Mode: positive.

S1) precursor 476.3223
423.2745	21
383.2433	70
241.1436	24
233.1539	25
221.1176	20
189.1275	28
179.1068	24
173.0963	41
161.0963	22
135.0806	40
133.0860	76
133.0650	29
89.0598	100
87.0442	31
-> Formula candidates: C24H46NO8+ (92% of fragment height). If right, neutral C24H42O8, [M+NH4]+. Assuming C24H46NO8+: peaks explained: 423.2745 C24H39O6+, 383.2433 C21H35O6+, 241.1436 C13H21O4+, 233.1539 C15H21O2+, 221.1176 C13H17O3+, 189.1275 C13H17O+, 179.1068 C11H15O2+, 173.0963 C12H13O+, 161.0963 C11H13O+, 135.0806 C9H11O+, 133.0860 C6H13O3+, 133.0650 C9H9O+, 89.0598 C4H9O2+, 87.0442 C4H7O2+. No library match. tR 436 s.

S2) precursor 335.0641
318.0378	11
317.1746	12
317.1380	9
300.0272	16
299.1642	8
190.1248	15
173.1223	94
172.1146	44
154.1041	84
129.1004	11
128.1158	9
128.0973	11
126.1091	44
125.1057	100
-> Neutral losses: NH3 to 318.0378, H2O + NH3 to 300.0272. No formula scored well. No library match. tR 425 s.

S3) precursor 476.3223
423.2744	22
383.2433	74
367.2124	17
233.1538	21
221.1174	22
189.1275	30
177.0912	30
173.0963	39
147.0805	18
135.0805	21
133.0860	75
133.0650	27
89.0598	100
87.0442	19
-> Formula candidates: C24H46NO8+ (93% of fragment height). If right, neutral C24H42O8, [M+NH4]+. Assuming C24H46NO8+: assigned ions: 423.2744 C24H39O6+, 383.2433 C21H35O6+, 233.1538 C15H21O2+, 221.1174 C13H17O3+, 189.1275 C13H17O+, 177.0912 C11H13O2+, 173.0963 C12H13O+, 147.0805 C10H11O+, 135.0805 C9H11O+, 133.0860 C6H13O3+, 133.0650 C9H9O+, 89.0598 C4H9O2+, 87.0442 C4H7O2+. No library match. tR 430 s.

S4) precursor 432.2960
379.2492	23	C22H35O5+
339.2171	95	C19H31O5+
323.1858	31
189.1276	23	C13H17O+
177.0911	21	C11H13O2+
173.0963	45	C12H13O+
161.0963	24	C11H13O+
159.0806	21	C11H11O+
149.0963	26	C10H13O+
135.0806	37	C9H11O+
133.0860	34	C6H13O3+
133.0650	26	C9H9O+
89.0599	100	C4H9O2+
87.0442	53	C4H7O2+
-> Tentative composition C22H42NO7+. This ion alone may not settle the call. tR 430 s.

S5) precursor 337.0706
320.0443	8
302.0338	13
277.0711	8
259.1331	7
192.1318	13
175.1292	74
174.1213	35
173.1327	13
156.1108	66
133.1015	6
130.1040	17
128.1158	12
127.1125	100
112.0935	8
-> Neutral losses: H2O + NH3 to 302.0338. By mass alone: 133.1015 C10H13+. No formula scored well. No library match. tR 424 s.

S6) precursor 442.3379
425.3092	8
424.2357	19
407.2127	13
389.1973	10
270.1728	8
233.1745	10	C12H25O4+
175.1333	20	C9H19O3+
133.0861	31	C6H13O3+
117.0911	51	C6H13O2+
115.0756	10	C6H11O2+
99.0806	10	C6H11O+
99.0442	100	C5H7O2+
89.0599	45	C4H9O2+
87.0442	17	C4H7O2+
-> [M+NH4]+ of C21H44O8; a weak lead is PPG (7), CC(O)COC(C)COC(C)COC(C)COC(C)COC(C)COC(C)CO or something close to it. tR 438 s.

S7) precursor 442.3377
425.3110	14	C21H45O8+
407.2143	2
309.2272	2
251.1855	6	C12H27O5+
233.1749	13	C12H25O4+
175.1330	41	C9H19O3+
117.0911	100	C6H13O2+
115.0755	8	C6H11O2+
101.0961	3
99.0805	4	C6H11O+
99.0442	5	C5H7O2+
89.0598	3
-> [M+NH4]+ of C21H44O8, probably PPG (7), CC(O)COC(C)COC(C)COC(C)COC(C)COC(C)COC(C)CO. Likely class: Organooxygen compounds. tR 426 s.
Ranked candidates for C21H44O8 [M+NH4]+: PPG (7), CC(O)COC(C)COC(C)COC(C)COC(C)COC(C)COC(C)CO 0.76 | CC(O)COCC(C)OCC(C)OCC(C)OCC(C)OCC(C)OCC(C)O 0.04 | something else 0.20

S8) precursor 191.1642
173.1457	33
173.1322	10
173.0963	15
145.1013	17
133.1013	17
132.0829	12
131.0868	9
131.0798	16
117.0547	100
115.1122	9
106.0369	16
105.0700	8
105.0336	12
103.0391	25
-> Tentative composition C10H23O3+. A better scan would help confirm this. Some main peaks are unassigned, so the spectrum may be mixed. tR 433 s.

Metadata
Source given for the study: environmental samples
Acquired on: Q Exactive
Study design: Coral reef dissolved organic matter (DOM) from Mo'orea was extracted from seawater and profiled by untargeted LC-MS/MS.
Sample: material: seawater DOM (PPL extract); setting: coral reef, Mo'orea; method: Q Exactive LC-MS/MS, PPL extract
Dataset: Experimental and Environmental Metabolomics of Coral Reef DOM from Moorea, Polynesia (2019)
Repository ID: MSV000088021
